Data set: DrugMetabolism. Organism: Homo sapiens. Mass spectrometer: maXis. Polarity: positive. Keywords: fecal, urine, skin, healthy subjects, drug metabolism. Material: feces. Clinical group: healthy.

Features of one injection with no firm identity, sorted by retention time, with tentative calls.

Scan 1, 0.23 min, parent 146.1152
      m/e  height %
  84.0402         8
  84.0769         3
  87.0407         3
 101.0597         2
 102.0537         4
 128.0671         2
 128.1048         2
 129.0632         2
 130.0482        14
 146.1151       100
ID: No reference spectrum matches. No formula scored well. Losses from the precursor: H2O to 128.1048, C3H9N to 87.0407. By mass alone: 102.0537 C4H8NO2+.

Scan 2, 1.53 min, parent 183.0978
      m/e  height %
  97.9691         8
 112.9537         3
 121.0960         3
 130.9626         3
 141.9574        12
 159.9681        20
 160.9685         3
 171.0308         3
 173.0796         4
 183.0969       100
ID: Reads as inorganic or metal-containing ion. This scan alone may not settle the call. (p = 0.78)

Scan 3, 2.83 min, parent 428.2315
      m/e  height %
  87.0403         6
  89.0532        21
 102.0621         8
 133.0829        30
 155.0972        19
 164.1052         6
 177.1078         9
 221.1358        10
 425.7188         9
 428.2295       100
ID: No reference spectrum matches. No formula scored well.

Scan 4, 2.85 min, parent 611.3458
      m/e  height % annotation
  87.0406         6
 133.0823        29
 177.1129         8
 239.1570         8 C9H23N2O5+
 345.1861        10
 470.2608        14 C26H36N3O5+ (loss of C7H11NO2)
 486.2616        12
 608.3166        10
 609.3249        10
 611.3384       100 C33H47N4O7+ (precursor)
ID: Tentative composition C33H47N4O7+. This scan alone may not settle the call. (p = 0.69)

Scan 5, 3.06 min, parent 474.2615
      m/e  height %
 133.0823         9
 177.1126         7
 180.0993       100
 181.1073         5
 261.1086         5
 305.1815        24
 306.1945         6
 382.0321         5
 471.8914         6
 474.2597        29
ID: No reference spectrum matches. Tentative formulas, best first: C22H40N3O6S+, score 0.09.

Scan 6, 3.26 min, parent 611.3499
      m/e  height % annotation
 180.1005        95 C10H14NO2+
 181.1025         8
 303.1692       100 C17H23N2O3+
 303.2111         6 C23H27+
 304.1774        14 C20H22N3+
 305.1855        39
 343.0784         7 C18H15O7+
 484.2473        22
 487.2648         9 C28H39O7+ (loss of C5H8N4)
 609.3319        20
ID: Tentative composition C33H47N4O7+. This scan alone may not settle the call. (p = 0.55)

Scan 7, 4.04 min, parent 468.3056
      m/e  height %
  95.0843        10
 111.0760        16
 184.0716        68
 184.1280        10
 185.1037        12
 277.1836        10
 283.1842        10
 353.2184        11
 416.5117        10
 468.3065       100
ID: Tentative composition C22H47NO7P+. This scan alone may not settle the call.

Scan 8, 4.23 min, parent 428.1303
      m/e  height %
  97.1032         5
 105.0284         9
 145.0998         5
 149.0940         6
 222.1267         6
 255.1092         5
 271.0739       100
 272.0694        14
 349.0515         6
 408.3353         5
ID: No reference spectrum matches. Tentative formulas, best first: C17H22N3O10+, score 0.23.

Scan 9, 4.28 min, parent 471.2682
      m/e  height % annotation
 233.0763         6 C6H18O7P+
 249.0406         5
 299.2576       100 C18H35O3+ (loss of C3H9O6P)
 300.2600        11
 313.2735         6 C19H37O3+ (loss of C2H7O6P)
 322.2386         5
 343.2256         7 C15H36O6P+ (loss of C6H8O3)
 424.0108         5
 428.1971         5
 469.1833        23
ID: Tentatively the lipid LPG 15:0 (C21H43O9P, [M+H]+). (p = 0.58)

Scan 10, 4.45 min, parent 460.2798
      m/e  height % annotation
 164.0768        11
 176.9844        10
 226.1044        10
 247.1337         8 C15H19O3+
 399.2272        22 C19H37NaO5P+ (loss of C2H7NO)
 417.2381        73 C19H39NaO6P+ (loss of C2H5N)
 418.2383        20
 428.5223         8
 458.2930        16
 460.2820       100 C21H44NNaO6P+ (precursor)
ID: Tentative composition C21H44NNaO6P+. Another ion of the same compound would help confirm this. (p = 0.76)

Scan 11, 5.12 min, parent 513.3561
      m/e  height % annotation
 132.0769        11
 156.0905        19
 166.0858         8
 231.1541         9
 341.2560        10
 341.3032       100 C21H41O3+ (loss of C9H9NaO2)
 342.3112        22
 388.1878        11
 448.2557        10
 513.3629        25
ID: Tentative composition C30H50NaO5+. This scan alone may not settle the call. (p = 0.75)

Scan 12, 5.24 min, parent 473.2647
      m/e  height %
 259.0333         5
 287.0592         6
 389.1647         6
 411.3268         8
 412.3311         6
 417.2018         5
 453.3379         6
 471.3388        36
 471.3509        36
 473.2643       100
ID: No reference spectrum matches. No formula scored well. Losses from the precursor: C4H8 to 417.2018.

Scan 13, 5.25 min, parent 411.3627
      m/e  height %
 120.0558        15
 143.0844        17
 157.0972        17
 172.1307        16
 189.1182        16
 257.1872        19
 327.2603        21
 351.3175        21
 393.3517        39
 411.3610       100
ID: Tentative composition C29H47O+. Much of the strong signal is not assigned to this ion.

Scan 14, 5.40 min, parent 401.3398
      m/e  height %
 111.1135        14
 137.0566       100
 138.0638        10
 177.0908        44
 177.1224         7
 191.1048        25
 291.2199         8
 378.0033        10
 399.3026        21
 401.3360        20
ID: Tentative composition C27H45O2+. Much of the strong signal is not assigned to this ion.

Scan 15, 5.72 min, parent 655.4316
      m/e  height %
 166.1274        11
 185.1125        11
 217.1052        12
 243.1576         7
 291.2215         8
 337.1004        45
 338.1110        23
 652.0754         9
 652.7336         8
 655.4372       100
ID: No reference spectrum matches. No formula scored well.

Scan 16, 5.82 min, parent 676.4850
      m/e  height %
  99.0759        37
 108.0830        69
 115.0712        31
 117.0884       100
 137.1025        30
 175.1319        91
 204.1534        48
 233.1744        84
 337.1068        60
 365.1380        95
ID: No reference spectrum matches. No formula scored well.

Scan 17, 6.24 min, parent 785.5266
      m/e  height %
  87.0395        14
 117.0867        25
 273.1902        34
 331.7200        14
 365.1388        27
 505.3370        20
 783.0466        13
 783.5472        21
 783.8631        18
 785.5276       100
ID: Tentative composition C48H70N3O6+. The selected precursor is its M+1 isotope peak.

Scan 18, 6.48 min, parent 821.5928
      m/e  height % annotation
 108.0833        71
 115.0705        34
 117.0890        57 C6H13O2+
 137.1054        36
 175.1321       100 C9H19O3+
 204.1527        52
 233.1761        79 C12H25O4+
 262.1935        35
 291.2135        41 C15H31O5+
 349.2570        30 C18H37O6+
ID: Tentative composition C46H86KO9+. Another ion of the same compound would help confirm this. (p = 0.53)

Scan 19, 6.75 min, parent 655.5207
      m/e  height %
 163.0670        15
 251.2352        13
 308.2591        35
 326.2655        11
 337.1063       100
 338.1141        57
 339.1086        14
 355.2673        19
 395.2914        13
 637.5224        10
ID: Tentative composition C37H71N2O7+. This scan alone may not settle the call.

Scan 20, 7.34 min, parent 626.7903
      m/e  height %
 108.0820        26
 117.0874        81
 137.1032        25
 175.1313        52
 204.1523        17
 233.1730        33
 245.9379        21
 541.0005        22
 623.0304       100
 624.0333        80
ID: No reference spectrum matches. No formula scored well. By mass alone: 108.0820 C7H10N+.
